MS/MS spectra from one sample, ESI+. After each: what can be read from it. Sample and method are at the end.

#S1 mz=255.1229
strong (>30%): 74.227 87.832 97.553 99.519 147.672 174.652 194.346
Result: Tentative composition C13H19O5+. This scan alone may not settle the call. Much of the strong signal is not assigned to this ion. The spectrum may be mixed. Retention 813 s. CE 30.

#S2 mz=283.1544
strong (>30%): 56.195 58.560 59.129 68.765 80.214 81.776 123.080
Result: Tentative composition C15H23O5+. This scan alone may not settle the call. Much of the strong signal is not assigned to this ion. The spectrum may be mixed. Retention 814 s. CE 30.

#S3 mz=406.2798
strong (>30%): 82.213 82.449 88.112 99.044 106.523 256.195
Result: Tentative composition C20H40NO7+. This scan alone may not settle the call. Much of the strong signal is not assigned to this ion. The spectrum may be mixed. Retention 815 s. CE 30.

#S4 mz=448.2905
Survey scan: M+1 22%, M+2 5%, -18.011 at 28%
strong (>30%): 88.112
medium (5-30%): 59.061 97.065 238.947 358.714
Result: By mass alone: 97.065 C6H9O+, 88.112 C5H14N+, 59.061 C2H7N2+. No confident formula. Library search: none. Retention 813 s. CE 30.

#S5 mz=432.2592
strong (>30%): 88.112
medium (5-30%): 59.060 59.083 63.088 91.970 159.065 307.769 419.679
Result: By mass alone: 159.065 C7H11O4+, 88.112 C5H14N+, 59.060 C2H7N2+. No confident formula. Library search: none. The spectrum may be mixed. Retention 814 s. CE 30.

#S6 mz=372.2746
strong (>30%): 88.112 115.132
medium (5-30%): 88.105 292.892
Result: Tentative composition C20H38NO5+. (p = 0.61) The spectrum may be mixed. Retention 814 s. CE 30.
Peaks: m/z 88.112 C5H14N+
Chance of each structure for C20H34O5 [M+NH4]+: PGD1, CCCCCC(O)C=CC1C(=O)CC(O)C1CCCCCCC(=O)O 0.26; none of these 0.74

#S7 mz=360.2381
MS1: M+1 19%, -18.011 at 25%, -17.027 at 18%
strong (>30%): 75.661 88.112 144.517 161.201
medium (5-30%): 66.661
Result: Tentative composition C18H34NO6+. This scan alone may not settle the call. Much of the strong signal is not assigned to this ion. Retention 814 s. CE 30.

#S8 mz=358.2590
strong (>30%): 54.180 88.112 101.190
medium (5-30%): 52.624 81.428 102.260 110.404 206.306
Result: Tentative composition C19H36NO5+. This scan alone may not settle the call. Much of the strong signal is not assigned to this ion. The spectrum may be mixed. Retention 814 s. CE 30.

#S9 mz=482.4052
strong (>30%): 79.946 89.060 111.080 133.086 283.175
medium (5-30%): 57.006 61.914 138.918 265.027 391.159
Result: C25H56NO7+; most likely C25H52O7 as [M+NH4]+. No structure assigned. Class: Organooxygen compounds. This scan alone may not settle the call. (p = 0.87) The spectrum may be mixed. Retention 815 s. CE 30.
Peaks: m/z 111.080 C7H11O+; m/z 283.175 C12H27O7+
Chance of each structure for C25H52O7 [M+NH4]+: CCCCCCCCCCCCCOCCOCCOCCOCCOCCOCCO 0.25; CCCCCCCCCCCC(C)OCCOCCOCCOCCOCCOCCO (in silico) 0.05; none of these 0.70

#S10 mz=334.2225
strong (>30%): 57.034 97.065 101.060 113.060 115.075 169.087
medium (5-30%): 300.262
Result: C16H32NO6+; most likely C16H28O6 as [M+NH4]+. No structure assigned. (p = 0.72) The spectrum may be mixed. Retention 813 s. CE 30.
Peaks: m/z 57.034 C3H5O+; m/z 97.065 C6H9O+; m/z 101.060 C5H9O2+; m/z 113.060 C6H9O2+; m/z 115.075 C6H11O2+

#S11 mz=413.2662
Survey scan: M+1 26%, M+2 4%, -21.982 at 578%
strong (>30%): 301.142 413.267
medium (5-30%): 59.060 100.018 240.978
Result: Tentative composition C24H38NaO4+. This scan alone may not settle the call. Retention 814 s. CE 30.

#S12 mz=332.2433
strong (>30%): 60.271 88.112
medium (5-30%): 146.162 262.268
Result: Tentative composition C17H34NO5+. This scan alone may not settle the call. (p = 0.86) The spectrum may be mixed. Retention 814 s. CE 30.
Peaks: m/z 88.112 C5H14N+

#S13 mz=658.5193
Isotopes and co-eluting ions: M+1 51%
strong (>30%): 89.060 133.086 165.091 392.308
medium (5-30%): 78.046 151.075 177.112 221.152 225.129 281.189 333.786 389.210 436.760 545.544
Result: By mass alone: 165.091 C10H13O2+, 151.075 C9H11O2+, 89.060 C4H9O2+. Possible markers: 89.060 (polyethylene glycol unit). No confident formula. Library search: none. Retention 814 s. CE 30.

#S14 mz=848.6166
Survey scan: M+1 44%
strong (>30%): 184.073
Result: C49H87NO8P+; most likely C49H86NO8P as [M+H]+. No structure assigned. (p = 0.83). Retention 814 s. CE 30.
Peaks: m/z 184.073 C5H15NO4P+

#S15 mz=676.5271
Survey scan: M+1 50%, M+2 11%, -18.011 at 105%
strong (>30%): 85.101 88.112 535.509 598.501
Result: C37H75NO7P+; most likely C37H74NO7P as [M+H]+. No structure assigned. Class: Glycerophospholipids. (p = 0.89). Retention 813 s. CE 30.
Peaks: m/z 85.101 C6H13+; m/z 88.112 C5H14N+; m/z 535.509 C35H67O3+

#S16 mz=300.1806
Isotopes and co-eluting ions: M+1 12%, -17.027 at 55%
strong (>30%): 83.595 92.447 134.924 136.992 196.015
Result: Tentative composition C15H26NO5+. Another ion of the same compound would help confirm this. Much of the strong signal is not assigned to this ion. Retention 814 s. CE 30.

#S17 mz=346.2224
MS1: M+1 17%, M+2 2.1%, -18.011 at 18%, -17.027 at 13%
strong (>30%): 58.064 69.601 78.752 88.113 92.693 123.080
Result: Tentative composition C17H32NO6+. (p = 0.89). Retention 813 s. CE 30.
Peaks: m/z 58.064 C3H8N+; m/z 88.113 C5H14N+; m/z 123.080 C8H11O+

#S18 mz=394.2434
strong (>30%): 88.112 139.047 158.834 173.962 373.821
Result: Tentative composition C18H36NO8+. Another ion of the same compound would help confirm this. Much of the strong signal is not assigned to this ion. The spectrum may be mixed. Retention 814 s. CE 30.

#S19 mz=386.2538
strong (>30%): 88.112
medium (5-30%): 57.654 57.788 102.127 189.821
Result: Tentative composition C20H36NO6+. This scan alone may not settle the call. (p = 0.83) The spectrum may be mixed. Retention 814 s. CE 30.
Peaks: m/z 88.112 C5H14N+; m/z 102.127 C6H16N+

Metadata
Organism: Caenorhabditis elegans
Acquired on: Thermo Orbitrap ID-X Tribrid
Run details: time: day 1 adult; genotype: osm-8(dr170) mutant; material: whole worms (day 1 adults); medium: NGM plates with OP50, 51 mM NaCl; method: positive mode lipidomics, C18; chromatography: Reversed phase; Thermo Accucore Vanquish C18+ UHPLC (100 x 2.1mm, 1.5um)
Project: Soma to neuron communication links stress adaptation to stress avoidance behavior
